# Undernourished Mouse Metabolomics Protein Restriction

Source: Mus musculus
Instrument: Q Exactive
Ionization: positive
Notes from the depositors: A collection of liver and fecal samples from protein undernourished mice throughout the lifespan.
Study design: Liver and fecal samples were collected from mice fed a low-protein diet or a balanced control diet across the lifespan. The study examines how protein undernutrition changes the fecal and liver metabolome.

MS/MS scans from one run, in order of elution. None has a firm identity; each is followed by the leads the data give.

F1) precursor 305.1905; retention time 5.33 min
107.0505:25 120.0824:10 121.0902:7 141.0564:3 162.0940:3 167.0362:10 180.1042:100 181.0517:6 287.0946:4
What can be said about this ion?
Candidate ion formulas, none certain: C14H29N2O3S+, score 0.19.

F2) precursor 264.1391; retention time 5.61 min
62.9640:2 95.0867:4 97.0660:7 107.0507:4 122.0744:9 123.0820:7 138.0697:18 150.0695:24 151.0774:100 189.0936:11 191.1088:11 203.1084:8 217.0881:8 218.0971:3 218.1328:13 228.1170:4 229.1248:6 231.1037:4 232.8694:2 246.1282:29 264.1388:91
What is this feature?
Losses from the precursor: H2O to 246.1282, CH2O2 to 218.1328.

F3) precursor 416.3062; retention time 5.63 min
55.0550:4 57.0344:5[C3H5O+] 60.0817:14[C3H10N+] 69.0708:4[C5H9+] 74.1017:3 81.0708:8[C6H9+] 85.0295:100[C4H5O2+] 90.1250:3 93.0710:5[C7H9+] 95.0869:6[C7H11+] 107.0871:5[C8H11+] 109.1023:5[C8H13+] 121.1031:7[C9H13+] 144.1034:4[C7H14NO2+] 151.0772:7[C9H11O2+] 208.1091:4 273.2090:8[C15H29O4+] 339.2219:4 416.3060:79[precursor]
Identity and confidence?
A weak lead: CAR 15:1;O2, C22H41NO6, [M+H]+. Estimated probability 0.57.

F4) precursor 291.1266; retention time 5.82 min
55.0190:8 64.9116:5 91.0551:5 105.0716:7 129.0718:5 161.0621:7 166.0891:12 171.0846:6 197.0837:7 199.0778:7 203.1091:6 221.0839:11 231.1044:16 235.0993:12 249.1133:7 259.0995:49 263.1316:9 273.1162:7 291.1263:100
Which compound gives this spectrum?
Losses from the precursor: H2O to 273.1162, CO to 263.1316, CH4O to 259.0995, C2H4O2 to 231.1044. Fragments with one fitting formula: 55.0190 C3H3O+. Candidate ion formulas, none certain: C13H23O5S+, score 0.41.

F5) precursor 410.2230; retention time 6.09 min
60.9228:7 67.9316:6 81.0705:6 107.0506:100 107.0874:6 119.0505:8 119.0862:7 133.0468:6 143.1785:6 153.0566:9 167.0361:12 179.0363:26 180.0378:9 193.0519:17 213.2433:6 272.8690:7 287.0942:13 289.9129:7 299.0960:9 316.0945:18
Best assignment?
Fragments with one fitting formula: 143.1785 C10H23+, 107.0874 C8H11+, 81.0705 C6H9+.

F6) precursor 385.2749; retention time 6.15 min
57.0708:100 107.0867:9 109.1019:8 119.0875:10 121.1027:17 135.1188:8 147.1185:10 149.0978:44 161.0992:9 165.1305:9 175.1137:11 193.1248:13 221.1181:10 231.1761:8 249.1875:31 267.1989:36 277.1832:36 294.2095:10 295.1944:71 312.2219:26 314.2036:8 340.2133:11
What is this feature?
Losses from the precursor: C2H7N to 340.2133. Fragments with one fitting formula: 135.1188 C10H15+, 121.1027 C9H13+, 109.1019 C8H13+, 107.0867 C8H11+, 57.0708 C4H9+.

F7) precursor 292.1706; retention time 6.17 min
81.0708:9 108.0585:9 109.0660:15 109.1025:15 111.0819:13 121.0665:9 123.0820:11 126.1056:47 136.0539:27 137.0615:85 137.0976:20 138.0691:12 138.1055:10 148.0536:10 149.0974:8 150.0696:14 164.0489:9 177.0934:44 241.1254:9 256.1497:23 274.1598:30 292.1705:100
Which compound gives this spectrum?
Losses from the precursor: H2O to 274.1598, 2 H2O to 256.1497. Fragments with one fitting formula: 109.1025 C8H13+, 81.0708 C6H9+.

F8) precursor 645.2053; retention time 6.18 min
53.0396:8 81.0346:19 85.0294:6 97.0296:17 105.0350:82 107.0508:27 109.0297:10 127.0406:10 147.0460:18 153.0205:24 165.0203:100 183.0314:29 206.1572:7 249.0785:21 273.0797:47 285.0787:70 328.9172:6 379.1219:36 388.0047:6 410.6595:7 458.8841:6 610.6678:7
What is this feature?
Fragments with one fitting formula: 85.0294 C4H5O2+, 53.0396 C4H5+.

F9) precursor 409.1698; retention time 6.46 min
79.0554:3 81.0705:3 99.9791:2 107.0505:100[C7H7O+] 131.0511:3 167.0727:12 191.0727:14[C11H11O3+] 209.0836:33 221.0834:3 307.0978:2 315.1266:51[C18H19O5+ (C6H6O lost)] 351.2829:2
Best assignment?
Likely formula C24H24O6 ([M+H]+, ion C24H25O6+). This scan alone may not settle the call. Estimated probability 0.88.

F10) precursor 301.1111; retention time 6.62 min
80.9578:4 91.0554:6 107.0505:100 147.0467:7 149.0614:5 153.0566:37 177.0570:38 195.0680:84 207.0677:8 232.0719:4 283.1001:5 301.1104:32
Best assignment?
Candidate ion formulas, none certain: C14H21O5S+, score 0.27.

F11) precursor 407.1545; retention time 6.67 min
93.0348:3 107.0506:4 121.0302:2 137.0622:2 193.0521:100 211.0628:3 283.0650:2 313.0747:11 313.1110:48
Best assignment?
Best ion formula, uncertain: C24H23O6+. This scan alone may not settle the call. Some main peaks are unassigned, so the spectrum may be mixed.

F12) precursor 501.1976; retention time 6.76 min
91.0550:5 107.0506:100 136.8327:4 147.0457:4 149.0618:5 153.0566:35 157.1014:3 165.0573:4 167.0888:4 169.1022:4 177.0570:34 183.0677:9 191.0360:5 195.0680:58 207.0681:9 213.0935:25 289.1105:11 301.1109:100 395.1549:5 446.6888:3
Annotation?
Candidate ion formulas, none certain: C27H33O7S+, score 0.10.

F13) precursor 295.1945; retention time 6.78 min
55.0187:9[C3H3O+] 57.0709:92[C4H9+] 73.0293:23[C3H5O2+] 83.0866:17[C6H11+] 85.0295:88[C4H5O2+] 95.0868:8[C7H11+] 101.0245:47[C4H5O3+] 105.0713:9[C8H9+] 121.1031:10[C9H13+] 123.0817:8[C8H11O+] 133.0665:18[C9H9O+] 133.1029:19[C10H13+] 137.0618:12[C8H9O2+] 137.0976:9[C9H13O+] 139.1139:29 161.0982:15[C11H13O+] 165.0575:12 175.1143:31 193.1252:29 221.1202:100 239.1302:23[C13H19O4+ (C4H8 lost)] 295.1939:46[precursor]
What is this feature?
Likely formula C17H26O4 ([M+H]+, ion C17H27O4+). Estimated probability 0.86.

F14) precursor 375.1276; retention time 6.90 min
52.0191:3 55.9993:3 84.8958:3 91.0552:5[C7H7+] 119.0506:15[C8H7O+] 143.8992:4 147.0461:47[C9H7O2+] 184.0543:6 239.0373:4 255.0684:100[C15H11O4+] 375.1273:81[precursor]
What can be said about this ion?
Likely formula C23H18O5 ([M+H]+, ion C23H19O5+). This scan alone may not settle the call. Estimated probability 0.73.
Structure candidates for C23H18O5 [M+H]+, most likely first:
O=C1CC(c2ccc(O)cc2)Oc2c(C=Cc3ccccc3)c(O)cc(O)c21: 10%
O=C1CC(c2ccc(O)cc2)Oc2cc(O)c(C=Cc3ccccc3)c(O)c21: 8%
not listed: 82%

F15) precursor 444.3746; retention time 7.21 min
53.0322:4 60.0818:14[C3H10N+] 69.0707:5[C5H9+] 85.0295:100[C4H5O2+] 149.0979:12[C10H13O+] 193.0120:5 292.8171:5 444.3734:81[precursor]
Which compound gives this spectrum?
A weak lead: CAR 18:0;O, C25H49NO5, [M+H]+. Estimated probability 0.50.

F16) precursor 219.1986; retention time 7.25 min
55.0552:25[C4H7+] 57.0709:97[C4H9+ from *CCCC] 59.0901:6 63.9648:6 83.0868:12[C6H11+] 89.0609:100 101.0972:42[C6H13O+ from *CCOCCCC] 107.0717:24[C4H11O3+] 155.9351:8 163.1346:9[C8H19O3+ from *OCCOCCOCCCC] 208.8523:9
Best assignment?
[M+H]+ of C12H26O3, probably 1-[2-(2-butoxyethoxy)ethoxy]butane, CCCCOCCOCCOCCCC. Class: Organooxygen compounds. Estimated probability 0.71.
Structure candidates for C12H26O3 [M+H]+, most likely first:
1-[2-(2-butoxyethoxy)ethoxy]butane, CCCCOCCOCCOCCCC: 71%
not listed: 29%

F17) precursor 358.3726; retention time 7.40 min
51.9629:3 57.0708:11[C4H9+] 70.0659:11 71.0865:4[C5H11+] 85.1016:3[C6H13+] 88.0770:17 97.8561:3 106.0875:12 340.3606:5[C22H46NO+ (H2O lost)] 358.3719:100[precursor]
What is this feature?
Best ion formula, uncertain: C22H48NO2+. This scan alone may not settle the call. Estimated probability 0.84.

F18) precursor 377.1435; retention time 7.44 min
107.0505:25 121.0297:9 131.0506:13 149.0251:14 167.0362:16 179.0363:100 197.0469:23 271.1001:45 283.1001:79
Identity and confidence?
Candidate ion formulas, none certain: C20H25O5S+, score 0.61; C21H21N4OS+, score 0.10; C23H22ClN2O+, score 0.09. If C20H25O5S+: main product ions: 271.1001 C13H19O4S+, 179.0363 C6H11O4S+, 167.0362 C5H11O4S+, 131.0506 C9H7O+, 121.0297 C7H5O2+, 107.0505 C7H7O+.

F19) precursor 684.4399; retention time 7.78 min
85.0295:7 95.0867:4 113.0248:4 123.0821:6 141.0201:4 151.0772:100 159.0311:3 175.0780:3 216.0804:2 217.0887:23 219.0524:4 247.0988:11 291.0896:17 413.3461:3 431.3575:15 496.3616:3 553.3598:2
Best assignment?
Fragments with one fitting formula: 123.0821 C8H11O+, 85.0295 C4H5O2+.

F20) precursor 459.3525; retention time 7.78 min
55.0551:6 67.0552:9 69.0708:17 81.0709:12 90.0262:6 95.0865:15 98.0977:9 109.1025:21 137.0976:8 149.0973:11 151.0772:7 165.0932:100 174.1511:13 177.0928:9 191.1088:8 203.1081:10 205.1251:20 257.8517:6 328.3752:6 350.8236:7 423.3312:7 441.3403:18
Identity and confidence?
Likely formula C29H46O4 ([M+H]+, ion C29H47O4+). Some main peaks are unassigned, so the spectrum may be mixed.

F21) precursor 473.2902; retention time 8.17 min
51.9118:4 64.9345:4 84.0426:5 89.0385:10[C7H5+] 117.0335:17[C8H5O+] 117.8510:6 145.0283:55[C9H5O2+] 177.0546:100[C10H9O3+] 221.0665:6 323.0000:8 326.7024:6 415.2914:8
What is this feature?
Likely formula C28H40O6 ([M+H]+, ion C28H41O6+). Estimated probability 0.87.
Structure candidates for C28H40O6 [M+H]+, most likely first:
COc1cc(C=CC(=O)OCCCCCC=CCC=CCCCCCCCC(=O)O)ccc1O (in silico): 17%
not listed: 83%

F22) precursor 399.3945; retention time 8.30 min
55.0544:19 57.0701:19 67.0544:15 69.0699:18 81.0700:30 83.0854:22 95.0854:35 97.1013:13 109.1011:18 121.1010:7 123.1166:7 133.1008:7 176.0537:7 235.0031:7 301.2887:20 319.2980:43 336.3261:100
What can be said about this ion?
Candidate ion formulas, none certain: C24H51N2O2+, score 0.59. The first would be C24H50N2O2 as [M+H]+. If C24H51N2O2+: main product ions: 336.3261 C22H42NO+, 301.2887 C17H37N2O2+, 133.1008 C10H13+, 123.1166 C9H15+, 121.1010 C9H13+, 109.1011 C8H13+, 97.1013 C7H13+, 95.0854 C7H11+, 83.0854 C6H11+, 81.0700 C6H9+, 69.0699 C5H9+, 67.0544 C5H7+, 57.0701 C4H9+, 55.0544 C4H7+.

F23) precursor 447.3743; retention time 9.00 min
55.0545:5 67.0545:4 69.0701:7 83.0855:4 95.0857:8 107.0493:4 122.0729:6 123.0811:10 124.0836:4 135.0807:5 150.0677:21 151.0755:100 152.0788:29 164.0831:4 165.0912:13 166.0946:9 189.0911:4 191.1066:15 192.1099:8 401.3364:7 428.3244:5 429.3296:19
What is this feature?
Best ion formula, uncertain: C29H49O3+. What was isolated is the M+2 isotope of that ion. Estimated probability 0.50.

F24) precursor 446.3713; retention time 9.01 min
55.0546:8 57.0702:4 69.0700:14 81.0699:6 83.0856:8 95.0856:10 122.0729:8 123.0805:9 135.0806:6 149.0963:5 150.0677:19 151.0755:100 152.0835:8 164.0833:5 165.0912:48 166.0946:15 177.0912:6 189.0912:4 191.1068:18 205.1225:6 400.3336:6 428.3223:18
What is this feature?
Fragments with one fitting formula: 83.0856 C6H11+, 69.0700 C5H9+, 55.0546 C4H7+.
